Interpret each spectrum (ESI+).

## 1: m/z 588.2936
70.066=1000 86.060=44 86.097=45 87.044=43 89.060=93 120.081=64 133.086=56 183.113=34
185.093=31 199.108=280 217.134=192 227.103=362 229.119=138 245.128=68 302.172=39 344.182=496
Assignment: By mass alone: 120.081 C8H10N+, 89.060 C4H9O2+, 70.066 C4H8N+. Possible markers: 70.066 (proline immonium). Retention 291 s.

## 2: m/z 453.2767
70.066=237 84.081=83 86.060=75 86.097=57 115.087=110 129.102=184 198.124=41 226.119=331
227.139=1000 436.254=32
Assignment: The ion at 227.139 would be the monomer if this is a proton-bound dimer. By mass alone: 129.102 C6H13N2O+, 115.087 C5H11N2O+, 70.066 C4H8N+. Possible markers: 70.066 (proline immonium). Retention 172 s.

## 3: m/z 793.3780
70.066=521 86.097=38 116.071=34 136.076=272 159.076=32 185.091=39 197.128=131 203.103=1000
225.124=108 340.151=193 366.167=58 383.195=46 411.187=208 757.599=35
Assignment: By mass alone: 136.076 C8H10NO+, 70.066 C4H8N+. Possible markers: 136.076 (tyrosine immonium), 70.066 (proline immonium). Retention 317 s.

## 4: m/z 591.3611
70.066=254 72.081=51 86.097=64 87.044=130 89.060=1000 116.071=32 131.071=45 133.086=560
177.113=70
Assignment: By mass alone: 133.086 C6H13O3+, 89.060 C4H9O2+, 70.066 C4H8N+. Possible markers: 133.086 (polyethylene glycol unit), 89.060 (polyethylene glycol unit), 70.066 (proline immonium). Candidate ion formulas, none certain: C27H51N4O10+ (score 0.09, explains 94%). Retention 319 s.

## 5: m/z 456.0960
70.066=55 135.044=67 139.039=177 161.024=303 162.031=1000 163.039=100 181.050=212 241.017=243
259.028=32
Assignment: By mass alone: 139.039 C7H7O3+, 70.066 C4H8N+. Retention 368 s.

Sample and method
Organism or sample type: Alistipes finegoldii
Acquired on: Q Exactive
Time: 120 h
Method: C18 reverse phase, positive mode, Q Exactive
Extract: methanol-water (4:1)
Setting: anaerobic culture
Medium: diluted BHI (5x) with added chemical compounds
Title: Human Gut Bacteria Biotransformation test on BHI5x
